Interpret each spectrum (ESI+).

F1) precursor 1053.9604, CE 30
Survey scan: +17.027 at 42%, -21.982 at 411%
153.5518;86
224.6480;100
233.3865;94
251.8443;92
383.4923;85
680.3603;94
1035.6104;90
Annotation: Best ion formula, uncertain: C68H126NO6+. What was isolated is the M+1 isotope of that ion. Retention time: 21.9 min.

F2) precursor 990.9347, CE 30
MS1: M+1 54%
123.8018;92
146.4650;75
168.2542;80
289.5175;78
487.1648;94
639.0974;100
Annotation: Best ion formula, uncertain: C63H122NO6+. What was isolated is the M+2 isotope of that ion. Retention time: 21.8 min.

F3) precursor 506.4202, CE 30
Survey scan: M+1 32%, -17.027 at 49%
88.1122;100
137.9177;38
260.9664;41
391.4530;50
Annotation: Best ion formula, uncertain: C31H56NO4+. Some main peaks are unassigned, so the spectrum may be mixed. Retention time: 23.7 min.

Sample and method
Source: Caenorhabditis elegans
Mass spectrometer: Thermo Orbitrap ID-X Tribrid
Run details: material: whole worms (day 1 adults); time: day 1 adult; medium: NGM plates with OP50, 51 mM NaCl; genotype: osm-8(dr170) ptr-23(dr180) double mutant; method: positive mode lipidomics, C18; chromatography: Reversed phase; Thermo Accucore Vanquish C18+ UHPLC (100 x 2.1mm, 1.5um)
Data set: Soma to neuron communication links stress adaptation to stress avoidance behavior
